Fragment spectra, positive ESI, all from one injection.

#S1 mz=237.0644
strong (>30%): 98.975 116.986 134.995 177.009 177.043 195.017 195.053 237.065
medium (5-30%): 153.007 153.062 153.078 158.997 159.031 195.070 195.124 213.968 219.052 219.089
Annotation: Reads as metal adduct ion. Retention 1081 s.

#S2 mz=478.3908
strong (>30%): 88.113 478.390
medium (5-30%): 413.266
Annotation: Composition C29H52NO4+; not identified further. Class: Steroids and steroid derivatives. This scan alone may not settle the call. Retention 702 s.
Fragment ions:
m/z 88.113 C5H14N+
m/z 478.390 C29H52NO4+ precursor

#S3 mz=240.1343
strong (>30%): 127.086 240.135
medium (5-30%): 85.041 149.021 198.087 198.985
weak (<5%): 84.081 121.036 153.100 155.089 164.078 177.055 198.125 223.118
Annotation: Best ion formula, uncertain: C11H18N3O3+. Retention 695 s.
Fragment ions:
m/z 84.081 C5H10N+
m/z 85.041 C3H5N2O+
m/z 127.086 C6H11N2O+
m/z 198.087 C8H12N3O3+ (loss of C3H6)
m/z 240.135 C11H18N3O3+ precursor

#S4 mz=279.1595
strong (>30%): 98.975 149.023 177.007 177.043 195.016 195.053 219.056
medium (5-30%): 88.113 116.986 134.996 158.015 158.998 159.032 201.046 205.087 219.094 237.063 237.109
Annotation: C16H23O4+; most likely C16H22O4 as [M+H]+. No structure assigned. Some main peaks are unassigned, so the spectrum may be mixed. Retention 687 s.

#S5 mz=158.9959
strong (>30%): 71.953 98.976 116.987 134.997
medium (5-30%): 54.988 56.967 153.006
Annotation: Reads as inorganic or metal-containing ion. Retention 1095 s.

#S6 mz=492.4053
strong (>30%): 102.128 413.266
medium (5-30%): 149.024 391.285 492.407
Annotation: Best ion formula, uncertain: C30H54NO4+. This scan alone may not settle the call. Retention 681 s.
Fragment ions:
m/z 102.128 C6H16N+
m/z 149.024 C8H5O3+
m/z 391.285 C24H39O4+
m/z 492.407 C30H54NO4+ precursor

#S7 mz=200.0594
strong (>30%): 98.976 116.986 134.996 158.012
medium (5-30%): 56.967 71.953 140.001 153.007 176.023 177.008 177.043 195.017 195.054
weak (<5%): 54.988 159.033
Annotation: Probably not a sample metabolite as such: calcium adduct ion, CaC7H14NO3+. Retention 1100 s.

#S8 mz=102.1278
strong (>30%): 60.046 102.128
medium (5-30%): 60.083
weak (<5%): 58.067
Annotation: Best ion formula, uncertain: C6H16N+. Retention 700 s.

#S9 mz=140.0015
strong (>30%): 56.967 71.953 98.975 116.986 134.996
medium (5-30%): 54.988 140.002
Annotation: Reads as inorganic or metal-containing ion. Retention 1097 s.

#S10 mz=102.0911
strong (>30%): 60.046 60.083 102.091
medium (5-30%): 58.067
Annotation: Best ion formula, uncertain: C5H12NO+. Retention 740 s.

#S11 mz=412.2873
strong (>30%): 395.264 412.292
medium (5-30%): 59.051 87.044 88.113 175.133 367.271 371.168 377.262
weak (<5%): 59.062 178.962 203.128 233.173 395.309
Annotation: Fragments with one fitting formula: 88.113 C5H14N+, 87.044 C4H7O2+, 59.051 C3H7O+. Formula: undetermined. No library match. Retention 856 s.

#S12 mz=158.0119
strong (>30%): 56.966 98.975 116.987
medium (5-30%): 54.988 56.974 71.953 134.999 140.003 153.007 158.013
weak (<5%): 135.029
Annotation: Reads as inorganic or metal-containing ion. Retention 1097 s.

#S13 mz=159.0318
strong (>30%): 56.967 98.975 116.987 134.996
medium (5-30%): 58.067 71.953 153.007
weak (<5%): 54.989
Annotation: Reads as inorganic or metal-containing ion. Retention 1083 s.

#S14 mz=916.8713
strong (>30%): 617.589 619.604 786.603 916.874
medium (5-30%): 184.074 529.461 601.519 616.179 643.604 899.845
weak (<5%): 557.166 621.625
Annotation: Best ion formula, uncertain: C59H114NO5+. Retention 682 s.
Fragment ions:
m/z 617.589 C41H77O3+
m/z 619.604 C41H79O3+
m/z 621.625 C41H81O3+
m/z 643.604 C43H79O3+
m/z 899.845 C59H111O5+ (loss of NH3)
m/z 916.874 C59H114NO5+ precursor

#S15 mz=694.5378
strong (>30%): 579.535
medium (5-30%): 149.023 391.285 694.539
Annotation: Composition C37H77NO8P+; not identified further. Retention 705 s.

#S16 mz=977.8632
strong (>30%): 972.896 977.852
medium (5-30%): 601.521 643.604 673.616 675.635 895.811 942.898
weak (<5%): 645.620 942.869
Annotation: Best ion formula, uncertain: C62H114NaO6+. Another ion of the same compound would help confirm this. Retention 681 s.

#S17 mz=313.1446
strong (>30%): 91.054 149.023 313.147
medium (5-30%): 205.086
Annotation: Likely Benzyl butyl phthalate, CCCCOC(=O)c1ccccc1C(=O)OCc1ccccc1 or a close isomer (C19H20O4, [M+H]+). Class: Benzene and substituted derivatives. Retention 1079 s.
Fragment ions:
m/z 91.054 C7H7+
m/z 149.023 C8H5O3+
m/z 205.086 C12H13O3+
m/z 313.147 C19H21O4+ precursor
Chance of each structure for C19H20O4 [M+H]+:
Benzyl butyl phthalate, CCCCOC(=O)c1ccccc1C(=O)OCc1ccccc1: 45%
other: 55%

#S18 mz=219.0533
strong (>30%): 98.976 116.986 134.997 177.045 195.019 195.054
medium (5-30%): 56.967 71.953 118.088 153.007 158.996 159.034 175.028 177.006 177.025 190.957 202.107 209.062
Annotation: Neutral losses: C3H6 to 177.006. Fragments with one fitting formula: 118.088 C5H12NO2+. Formula: undetermined. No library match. Retention 1080 s.

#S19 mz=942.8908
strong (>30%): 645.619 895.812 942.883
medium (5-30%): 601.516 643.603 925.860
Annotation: Composition C61H116NO5+; not identified further. Retention 680 s.

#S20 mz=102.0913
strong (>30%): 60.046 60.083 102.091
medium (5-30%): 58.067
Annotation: Best ion formula, uncertain: C5H12NO+. Retention 1011 s.

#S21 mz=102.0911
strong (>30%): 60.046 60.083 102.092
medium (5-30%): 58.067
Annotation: Best ion formula, uncertain: C5H12NO+. Retention 986 s.

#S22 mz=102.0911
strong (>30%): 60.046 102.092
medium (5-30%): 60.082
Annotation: Best ion formula, uncertain: C5H12NO+. Retention 1151 s.
Fragment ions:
m/z 60.046 C2H6NO+ (loss of C3H6)
m/z 60.082 C3H10N+ (loss of C2H2O)
m/z 102.092 C5H12NO+ precursor

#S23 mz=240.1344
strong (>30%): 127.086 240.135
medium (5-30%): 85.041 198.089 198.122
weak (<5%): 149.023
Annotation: Best ion formula, uncertain: C11H18N3O3+. Retention 1076 s.
Fragment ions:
m/z 85.041 C3H5N2O+
m/z 127.086 C6H11N2O+
m/z 198.089 C8H12N3O3+ (loss of C3H6)
m/z 240.135 C11H18N3O3+ precursor

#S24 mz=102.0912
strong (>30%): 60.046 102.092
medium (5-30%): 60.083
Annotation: Best ion formula, uncertain: C5H12NO+. This scan alone may not settle the call. Retention 1096 s.

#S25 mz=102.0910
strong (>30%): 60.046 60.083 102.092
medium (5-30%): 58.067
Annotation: Best ion formula, uncertain: C5H12NO+. Retention 915 s.

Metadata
Species: Mus musculus
Time: 10 months
Treatment: maternal Mediterranean high-fat diet, no BPA
Material: plasma
Dataset: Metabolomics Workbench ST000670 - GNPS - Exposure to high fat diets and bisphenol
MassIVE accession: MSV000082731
